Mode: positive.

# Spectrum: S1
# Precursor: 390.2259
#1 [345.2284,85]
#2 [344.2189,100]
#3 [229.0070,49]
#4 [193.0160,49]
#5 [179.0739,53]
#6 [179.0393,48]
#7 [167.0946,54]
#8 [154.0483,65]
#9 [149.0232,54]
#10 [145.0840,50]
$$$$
Best ion formula, uncertain: C22H32NO5+. This scan alone may not settle the call. Retention time: 246 s.

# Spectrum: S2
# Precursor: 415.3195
#1 [397.3103,44] = C27H41O2+ loss of H2O
#2 [371.2943,82] = C25H39O2+ loss of C2H4O
#3 [269.1934,42]
#4 [259.1733,71]
#5 [229.1925,47] = C17H25+
#6 [161.1335,60] = C12H17+
#7 [147.1163,53] = C11H15+
#8 [133.0987,100]
#9 [121.1018,65] = C9H13+
#10 [109.1011,44] = C8H13+
$$$$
Best ion formula, uncertain: C27H43O3+. (p = 0.68). Retention time: 433 s.

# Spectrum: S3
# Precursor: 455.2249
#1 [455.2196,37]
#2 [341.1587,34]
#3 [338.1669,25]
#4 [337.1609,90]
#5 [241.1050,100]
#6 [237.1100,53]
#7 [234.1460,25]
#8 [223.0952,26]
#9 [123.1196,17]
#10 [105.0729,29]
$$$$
Ion C21H36NaO9+, likely [M+Na]+ of C21H36O9; structure open. This scan alone may not settle the call. (p = 0.86). Retention time: 351 s.

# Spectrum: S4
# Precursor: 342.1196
#1 [342.1173,23] = C16H16N5O4+ precursor
#2 [326.2252,13]
#3 [257.1037,17] = C13H13N4O2+ loss of C3H3NO2
#4 [221.0869,16]
#5 [220.0830,100] = C9H10N5O2+
#6 [172.0551,10]
#7 [135.0650,50]
#8 [135.0463,23]
#9 [119.0874,11]
#10 [110.0949,10]
$$$$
Best ion formula, uncertain: C16H16N5O4+. (p = 0.58). Retention time: 259 s.
Candidates for C16H15N5O4 [M+H]+, with the chance of each: clathridine A, CN1C(=O)N=C(Nc2nc(Cc3ccc4c(c3)OCO4)cn2C)C1=O (31%); CNC1=NC(=Nc2nc(Cc3ccc4c(c3)OCO4)cn2C)C(=O)O1 (5%); none of these (64%)

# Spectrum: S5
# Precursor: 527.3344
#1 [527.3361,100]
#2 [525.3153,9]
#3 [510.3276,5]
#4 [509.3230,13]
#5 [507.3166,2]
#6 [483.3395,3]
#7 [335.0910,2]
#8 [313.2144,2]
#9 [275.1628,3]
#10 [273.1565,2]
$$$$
Best ion formula, uncertain: C30H48NaO6+. Retention time: 335 s.

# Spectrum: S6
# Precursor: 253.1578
#1 [197.0936,50] = C14H13O+ loss of C4H8
#2 [193.0981,43]
#3 [191.0838,52] = C15H11+ loss of C3H10O
#4 [181.0979,52]
#5 [178.0759,55]
#6 [167.0825,50]
#7 [165.0706,46] = C13H9+ loss of C5H12O
#8 [155.0838,91] = C12H11+ loss of C6H10O
#9 [141.0702,100] = C11H9+
#10 [129.0695,50] = C10H9+
$$$$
Best ion formula, uncertain: C18H21O+. (p = 0.86). Retention time: 407 s.

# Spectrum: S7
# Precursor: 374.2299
#1 [374.2299,34] = C22H32NO4+ precursor
#2 [329.2354,19]
#3 [328.2266,100] = C21H30NO2+ loss of CH2O2
#4 [275.0956,12]
#5 [244.1705,9] = C16H22NO+
#6 [154.0530,11]
#7 [148.1034,9]
#8 [147.0822,8]
#9 [134.0988,8]
#10 [107.0488,8] = C7H7O+
$$$$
Best ion formula, uncertain: C22H32NO4+. This scan alone may not settle the call. (p = 0.72). Retention time: 294 s.

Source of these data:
Source given for the study: Scleractinia
MS platform: maXis
Preparation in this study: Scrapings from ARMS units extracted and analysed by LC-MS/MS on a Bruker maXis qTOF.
Sample metadata: setting: coral reef with pH gradient, Papua New Guinea; method: maXis qTOF LC-MS; material: ARMS unit scrapings
Title: Papua New Guinea pH gradient ARMS
